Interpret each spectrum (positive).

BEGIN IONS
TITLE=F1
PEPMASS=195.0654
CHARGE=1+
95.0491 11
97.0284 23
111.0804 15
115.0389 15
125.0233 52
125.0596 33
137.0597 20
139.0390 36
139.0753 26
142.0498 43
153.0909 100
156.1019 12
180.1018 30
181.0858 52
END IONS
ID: Likely formula C10H10O4 ([M+H]+, ion C10H11O4+). Much of the strong signal is not assigned to this ion. tR 147 s.

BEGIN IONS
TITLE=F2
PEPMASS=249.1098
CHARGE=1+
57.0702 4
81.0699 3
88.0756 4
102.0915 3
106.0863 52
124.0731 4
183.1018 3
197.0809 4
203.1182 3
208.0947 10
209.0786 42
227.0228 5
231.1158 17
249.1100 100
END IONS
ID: The ion is C12H18NaO4+. Another ion of the same compound would help confirm this. tR 158 s.

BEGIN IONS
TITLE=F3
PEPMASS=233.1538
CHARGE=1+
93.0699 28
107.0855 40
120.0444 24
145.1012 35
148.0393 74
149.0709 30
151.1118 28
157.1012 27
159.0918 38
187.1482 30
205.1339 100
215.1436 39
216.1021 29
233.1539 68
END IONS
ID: The ion is C15H21O2+. tR 192 s.
Structure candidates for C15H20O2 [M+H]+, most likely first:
C=C1C(=O)OC2CC3(C)CCCC(=C)C3CC12 (0.10)
Alloalantolactone, C=C1C(=O)OC2CC3(C)CCCC(C)=C3CC12 (0.04)
something else (0.86)
Peak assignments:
m/z 233.1539 C15H21O2+ (precursor)
m/z 215.1436 C15H19O+ loss of H2O
m/z 187.1482 C14H19+ loss of CH2O2
m/z 157.1012 C12H13+ loss of C3H8O2
m/z 151.1118 C10H15O+ loss of C5H6O
m/z 145.1012 C11H13+ loss of C4H8O2
m/z 107.0855 C8H11+
m/z 93.0699 C7H9+

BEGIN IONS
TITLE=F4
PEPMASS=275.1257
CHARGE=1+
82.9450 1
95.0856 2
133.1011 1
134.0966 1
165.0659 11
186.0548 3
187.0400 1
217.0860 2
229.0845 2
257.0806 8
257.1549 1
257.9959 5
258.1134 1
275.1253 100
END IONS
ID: Best ion formula, uncertain: C14H20NaO4+. Another ion of the same compound would help confirm this. tR 208 s.

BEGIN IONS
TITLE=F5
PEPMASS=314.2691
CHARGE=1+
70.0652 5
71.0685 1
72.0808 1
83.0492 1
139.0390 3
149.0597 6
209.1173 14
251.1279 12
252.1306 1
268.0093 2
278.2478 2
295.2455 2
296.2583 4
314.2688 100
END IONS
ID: Best ion formula, uncertain: C18H36NO3+. This spectrum alone may not be enough to confirm it. tR 205 s.

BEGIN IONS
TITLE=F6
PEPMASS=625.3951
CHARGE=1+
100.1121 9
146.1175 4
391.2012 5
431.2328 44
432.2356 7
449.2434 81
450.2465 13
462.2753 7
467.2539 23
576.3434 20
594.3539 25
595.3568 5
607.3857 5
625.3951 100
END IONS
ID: Likely formula C35H52N4O6 ([M+H]+, ion C35H53N4O6+). Class: Carboxylic acids and derivatives. tR 210 s.
Structure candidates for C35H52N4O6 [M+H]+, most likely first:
Citrinadin A, CNC12CN3C(C)CC(OC(=O)C(C(C)C)N(C)C)CC3CC1(O)C(C)(C)C1(C2)C(=O)Nc2c(C(=O)C3OC3(C)C)cccc21 (0.43)
CCC(C)C(NC)C(=O)OC1CC(C)N2CC3(NC)CC4(C(=O)Nc5c(C(=O)C6OC6(C)C)cccc54)C(C)(C)C3(O)CC2C1 (in silico) (0.03)
something else (0.54)
Peak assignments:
m/z 625.3951 C35H53N4O6+ (precursor)
m/z 607.3857 C35H51N4O5+ loss of H2O
m/z 594.3539 C34H48N3O6+ loss of CH5N
m/z 576.3434 C34H46N3O5+ loss of CH7NO
m/z 467.2539 C27H35N2O5+
m/z 462.2753 C28H36N3O3+
m/z 449.2434 C27H33N2O4+
m/z 391.2012 C24H27N2O3+
m/z 146.1175 C7H16NO2+
m/z 100.1121 C6H14N+

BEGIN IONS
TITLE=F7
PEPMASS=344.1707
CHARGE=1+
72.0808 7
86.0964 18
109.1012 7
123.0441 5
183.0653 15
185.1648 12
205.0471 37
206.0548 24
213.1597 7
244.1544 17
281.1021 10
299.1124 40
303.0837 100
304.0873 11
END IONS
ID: Best ion formula, uncertain: C16H26NO7+. Another ion of the same compound would help confirm this. Much of the strong signal is not assigned to this ion. tR 191 s.

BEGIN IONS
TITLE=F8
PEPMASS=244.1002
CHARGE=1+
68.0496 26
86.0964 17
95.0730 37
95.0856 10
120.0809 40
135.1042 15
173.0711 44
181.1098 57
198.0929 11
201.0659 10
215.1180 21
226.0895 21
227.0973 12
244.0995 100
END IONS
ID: Precursor loses H2O to 226.0895. Small ions: 120.0809 C8H10N+, 95.0856 C7H11+, 86.0964 C5H12N+, 68.0496 C4H6N+. tR 166 s.

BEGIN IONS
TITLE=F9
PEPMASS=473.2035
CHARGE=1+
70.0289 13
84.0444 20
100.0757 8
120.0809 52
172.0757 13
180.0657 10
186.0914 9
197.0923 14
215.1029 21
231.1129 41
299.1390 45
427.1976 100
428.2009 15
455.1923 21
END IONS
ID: Likely formula C23H28N4O7 ([M+H]+, ion C23H29N4O7+). tR 202 s.
Peak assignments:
m/z 455.1923 C23H27N4O6+ loss of H2O
m/z 427.1976 C22H27N4O5+ loss of CH2O2
m/z 299.1390 C17H19N2O3+
m/z 231.1129 C13H15N2O2+
m/z 215.1029 C9H15N2O4+
m/z 197.0923 C9H13N2O3+
m/z 186.0914 C12H12NO+
m/z 180.0657 C9H10NO3+
m/z 172.0757 C11H10NO+
m/z 120.0809 C8H10N+
m/z 100.0757 C5H10NO+
m/z 84.0444 C4H6NO+
m/z 70.0289 C3H4NO+

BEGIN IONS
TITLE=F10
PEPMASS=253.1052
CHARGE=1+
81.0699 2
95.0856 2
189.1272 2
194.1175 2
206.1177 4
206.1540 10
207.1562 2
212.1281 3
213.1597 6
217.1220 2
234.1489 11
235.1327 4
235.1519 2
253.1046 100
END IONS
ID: Best ion formula, uncertain: C11H18NaO5+. Another ion of the same compound would help confirm this. tR 197 s.

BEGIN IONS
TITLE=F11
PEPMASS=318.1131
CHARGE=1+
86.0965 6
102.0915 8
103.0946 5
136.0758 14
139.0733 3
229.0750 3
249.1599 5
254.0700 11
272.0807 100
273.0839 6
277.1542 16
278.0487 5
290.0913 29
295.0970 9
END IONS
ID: Small ions: 136.0758 C8H10NO+, 102.0915 C5H12NO+, 86.0965 C5H12N+. tR 150 s.

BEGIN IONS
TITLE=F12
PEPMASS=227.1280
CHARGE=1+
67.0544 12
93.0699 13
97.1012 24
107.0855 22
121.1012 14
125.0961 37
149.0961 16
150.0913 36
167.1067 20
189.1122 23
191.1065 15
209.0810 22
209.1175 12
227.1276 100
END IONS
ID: Likely formula C12H18O4 ([M+H]+, ion C12H19O4+). tR 192 s.
Peak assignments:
m/z 227.1276 C12H19O4+ (precursor)
m/z 209.1175 C12H17O3+ loss of H2O
m/z 191.1065 C12H15O2+ loss of 2 H2O
m/z 189.1122 C9H17O4+ loss of C3H2
m/z 167.1067 C10H15O2+ loss of C2H4O2
m/z 149.0961 C10H13O+ loss of C2H6O3
m/z 125.0961 C8H13O+
m/z 107.0855 C8H11+
m/z 97.1012 C7H13+
m/z 93.0699 C7H9+
m/z 67.0544 C5H7+

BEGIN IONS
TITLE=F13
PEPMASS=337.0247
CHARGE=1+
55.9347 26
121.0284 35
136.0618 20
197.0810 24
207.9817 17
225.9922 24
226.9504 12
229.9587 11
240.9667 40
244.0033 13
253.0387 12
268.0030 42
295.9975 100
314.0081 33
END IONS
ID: Likely iron adduct ion: FeC13H15NO6+. tR 156 s.

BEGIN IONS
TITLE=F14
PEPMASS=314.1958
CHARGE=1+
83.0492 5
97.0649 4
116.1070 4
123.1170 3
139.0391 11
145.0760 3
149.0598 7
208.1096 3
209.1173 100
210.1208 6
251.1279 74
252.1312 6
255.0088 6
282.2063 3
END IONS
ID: Likely formula C16H24O5 ([M+NH4]+, ion C16H28NO5+). tR 201 s.
Peak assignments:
m/z 251.1279 C14H19O4+ loss of C2H9NO
m/z 209.1173 C12H17O3+
m/z 149.0598 C9H9O2+
m/z 139.0391 C7H7O3+
m/z 83.0492 C5H7O+

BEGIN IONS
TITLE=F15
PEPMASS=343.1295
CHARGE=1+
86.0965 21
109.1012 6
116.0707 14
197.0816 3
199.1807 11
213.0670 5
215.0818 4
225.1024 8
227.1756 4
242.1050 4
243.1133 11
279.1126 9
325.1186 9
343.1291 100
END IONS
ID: Best ion formula, uncertain: C18H19N2O5+. A better scan would help confirm this. tR 155 s.
Peak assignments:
m/z 343.1291 C18H19N2O5+ (precursor)
m/z 325.1186 C18H17N2O4+ loss of H2O
m/z 279.1126 C17H15N2O2+ loss of CH2O2 + H2O
m/z 243.1133 C14H15N2O2+
m/z 242.1050 C14H14N2O2+•
m/z 225.1024 C14H13N2O+
m/z 215.0818 C12H11N2O2+
m/z 197.0816 C10H13O4+
m/z 116.0707 C5H10NO2+
m/z 109.1012 C8H13+
m/z 86.0965 C5H12N+

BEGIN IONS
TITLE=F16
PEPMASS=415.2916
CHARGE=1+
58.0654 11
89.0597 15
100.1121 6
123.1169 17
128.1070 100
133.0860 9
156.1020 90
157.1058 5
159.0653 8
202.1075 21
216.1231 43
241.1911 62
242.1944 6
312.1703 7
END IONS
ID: Tentative formulas, best first: C20H39N4O5+ (score 0.57, explains 88%). The first would be C20H38N4O5 as [M+H]+. Under C20H39N4O5+: assigned ions: 241.1911 C13H25N2O2+, 216.1231 C10H18NO4+, 202.1075 C9H16NO4+, 159.0653 C7H11O4+, 156.1020 C8H14NO2+, 128.1070 C7H14NO+, 123.1169 C9H15+, 100.1121 C6H14N+, 58.0654 C3H8N+. tR 171 s.

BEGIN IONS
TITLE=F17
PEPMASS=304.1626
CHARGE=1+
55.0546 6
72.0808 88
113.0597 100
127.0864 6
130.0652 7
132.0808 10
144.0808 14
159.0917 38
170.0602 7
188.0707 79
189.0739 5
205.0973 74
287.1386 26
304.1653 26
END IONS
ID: Best ion formula, uncertain: C18H23O4+. The selected precursor is its M+1 isotope peak. tR 147 s.

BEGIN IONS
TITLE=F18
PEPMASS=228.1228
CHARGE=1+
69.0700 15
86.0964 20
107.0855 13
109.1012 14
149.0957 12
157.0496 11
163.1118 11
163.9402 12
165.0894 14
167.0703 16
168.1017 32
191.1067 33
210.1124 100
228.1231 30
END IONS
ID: Likely formula C11H17NO4 ([M+H]+, ion C11H18NO4+). tR 176 s.
Peak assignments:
m/z 228.1231 C11H18NO4+ (precursor)
m/z 210.1124 C11H16NO3+ loss of H2O
m/z 168.1017 C9H14NO2+ loss of C2H4O2
m/z 167.0703 C9H11O3+ loss of C2H7NO
m/z 157.0496 C7H9O4+ loss of C4H9N
m/z 149.0957 C10H13O+ loss of CH5NO3
m/z 109.1012 C8H13+
m/z 107.0855 C8H11+
m/z 86.0964 C5H12N+
m/z 69.0700 C5H9+

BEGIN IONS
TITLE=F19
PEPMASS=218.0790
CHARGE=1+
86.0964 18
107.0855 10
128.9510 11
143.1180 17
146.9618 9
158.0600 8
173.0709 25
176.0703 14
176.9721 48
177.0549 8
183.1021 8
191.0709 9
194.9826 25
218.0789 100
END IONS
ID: The ion is C10H13NNaO3+. Another ion of the same compound would help confirm this. tR 174 s.

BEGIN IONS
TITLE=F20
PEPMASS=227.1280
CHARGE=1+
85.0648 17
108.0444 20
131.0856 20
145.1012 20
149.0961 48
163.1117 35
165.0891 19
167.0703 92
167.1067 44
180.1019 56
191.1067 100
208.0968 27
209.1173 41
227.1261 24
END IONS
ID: Precursor loses H2O to 209.1173, 2 H2O to 191.1067, C2H4O2 to 167.1067, CH2O2 + H2O to 163.1117. Small ions: 163.1117 C11H15O+, 149.0961 C10H13O+, 85.0648 C5H9O+. tR 170 s.

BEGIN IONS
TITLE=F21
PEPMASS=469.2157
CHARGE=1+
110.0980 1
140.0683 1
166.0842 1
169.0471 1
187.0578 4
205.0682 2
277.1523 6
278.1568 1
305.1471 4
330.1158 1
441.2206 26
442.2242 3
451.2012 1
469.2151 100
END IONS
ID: Best ion formula, uncertain: C20H34N2NaO9+. tR 211 s.
Peak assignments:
m/z 469.2151 C20H34N2NaO9+ (precursor)
m/z 441.2206 C19H34N2NaO8+ loss of CO
m/z 305.1471 C14H22N2NaO4+
m/z 277.1523 C13H22N2NaO3+
m/z 205.0682 C6H14NaO6+
m/z 187.0578 C6H12NaO5+
m/z 140.0683 C5H11NNaO2+

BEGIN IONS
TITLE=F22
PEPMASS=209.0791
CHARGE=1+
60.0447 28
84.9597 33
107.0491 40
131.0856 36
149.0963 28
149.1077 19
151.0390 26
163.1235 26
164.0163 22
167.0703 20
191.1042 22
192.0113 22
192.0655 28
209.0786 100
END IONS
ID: Small ions: 149.0963 C10H13O+, 131.0856 C10H11+, 107.0491 C7H7O+, 60.0447 C2H6NO+. tR 150 s.

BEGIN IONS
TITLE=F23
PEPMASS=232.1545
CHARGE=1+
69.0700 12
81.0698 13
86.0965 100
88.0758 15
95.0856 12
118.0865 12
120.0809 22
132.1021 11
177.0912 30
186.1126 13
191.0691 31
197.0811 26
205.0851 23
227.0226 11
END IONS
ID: Best ion formula, uncertain: C11H22NO4+. Class: Carboxylic acids and derivatives. A better scan would help confirm this. tR 155 s.
Peak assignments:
m/z 186.1126 C9H16NO3+ loss of C2H6O
m/z 132.1021 C6H14NO2+
m/z 120.0809 C8H10N+
m/z 118.0865 C5H12NO2+
m/z 95.0856 C7H11+
m/z 88.0758 C4H10NO+
m/z 86.0965 C5H12N+
m/z 81.0698 C6H9+
m/z 69.0700 C5H9+

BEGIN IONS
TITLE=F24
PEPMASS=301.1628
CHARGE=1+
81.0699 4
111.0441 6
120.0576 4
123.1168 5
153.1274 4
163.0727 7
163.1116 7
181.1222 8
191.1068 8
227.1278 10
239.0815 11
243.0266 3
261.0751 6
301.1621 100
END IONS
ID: Best ion formula, uncertain: C11H21N6O4+. A better scan would help confirm this. tR 210 s.

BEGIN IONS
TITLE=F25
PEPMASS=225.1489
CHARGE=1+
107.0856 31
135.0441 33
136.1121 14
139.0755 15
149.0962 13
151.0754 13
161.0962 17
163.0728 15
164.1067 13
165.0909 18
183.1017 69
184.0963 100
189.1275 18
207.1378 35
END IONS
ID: Likely formula C13H20O3 ([M+H]+, ion C13H21O3+). tR 204 s.
Peak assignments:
m/z 207.1378 C13H19O2+ loss of H2O
m/z 189.1275 C13H17O+ loss of 2 H2O
m/z 183.1017 C10H15O3+ loss of C3H6
m/z 165.0909 C10H13O2+ loss of C3H8O
m/z 161.0962 C11H13O+ loss of C2H8O2
m/z 151.0754 C9H11O2+ loss of C4H10O
m/z 149.0962 C10H13O+ loss of C3H8O2
m/z 139.0755 C8H11O2+ loss of C5H10O
m/z 107.0856 C8H11+

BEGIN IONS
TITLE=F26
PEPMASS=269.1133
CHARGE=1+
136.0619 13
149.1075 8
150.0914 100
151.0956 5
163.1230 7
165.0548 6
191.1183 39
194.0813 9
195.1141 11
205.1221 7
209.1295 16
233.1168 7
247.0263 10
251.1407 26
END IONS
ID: Precursor loses C2H2O3 to 195.1141. Small ions: 163.1230 C10H15N2+, 150.0914 C9H12NO+, 149.1075 C9H13N2+, 136.0619 C5H6N5+. Tentative formulas, best first: C12H17N2O5+ (score 0.13, explains 47%). tR 174 s.

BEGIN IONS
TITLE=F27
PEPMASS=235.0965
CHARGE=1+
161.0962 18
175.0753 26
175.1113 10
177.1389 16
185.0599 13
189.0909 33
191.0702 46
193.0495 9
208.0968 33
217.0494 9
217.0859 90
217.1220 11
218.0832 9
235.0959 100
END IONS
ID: Likely formula C13H14O4 ([M+H]+, ion C13H15O4+). tR 193 s.
Peak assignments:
m/z 235.0959 C13H15O4+ (precursor)
m/z 217.0859 C13H13O3+ loss of H2O
m/z 193.0495 C10H9O4+ loss of C3H6
m/z 191.0702 C11H11O3+ loss of C2H4O
m/z 189.0909 C12H13O2+ loss of CH2O2
m/z 185.0599 C12H9O2+ loss of CH6O2
m/z 175.0753 C11H11O2+ loss of C2H4O2
m/z 161.0962 C11H13O+ loss of C2H2O3

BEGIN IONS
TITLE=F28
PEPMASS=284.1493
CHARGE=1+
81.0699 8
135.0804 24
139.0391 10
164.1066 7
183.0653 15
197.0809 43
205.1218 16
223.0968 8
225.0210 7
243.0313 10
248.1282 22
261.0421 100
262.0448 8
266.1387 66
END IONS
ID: The ion is C14H22NO5+. tR 207 s.
Peak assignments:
m/z 266.1387 C14H20NO4+ loss of H2O
m/z 248.1282 C14H18NO3+ loss of 2 H2O
m/z 223.0968 C12H15O4+ loss of C2H7NO
m/z 205.1218 C13H17O2+ loss of CH5NO3
m/z 197.0809 C10H13O4+ loss of C4H9NO
m/z 183.0653 C9H11O4+
m/z 164.1066 C10H14NO+
m/z 139.0391 C7H7O3+
m/z 135.0804 C9H11O+
m/z 81.0699 C6H9+

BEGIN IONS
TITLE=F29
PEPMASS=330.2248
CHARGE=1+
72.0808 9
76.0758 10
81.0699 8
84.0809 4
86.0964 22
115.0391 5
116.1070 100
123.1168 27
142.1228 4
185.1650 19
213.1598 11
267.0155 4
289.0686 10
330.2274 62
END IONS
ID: Small ions: 123.1168 C9H15+, 116.1070 C6H14NO+, 86.0964 C5H12N+, 81.0699 C6H9+, 76.0758 C3H10NO+, 72.0808 C4H10N+. tR 158 s.

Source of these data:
Sample origin: Alternaria
Mass spectrometer: Q Exactive
Time: 3 weeks
Extract: ethyl acetate
Material: fungal culture extract
Method: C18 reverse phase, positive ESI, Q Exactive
Study: Chemical and Genetic Fungal Diversity
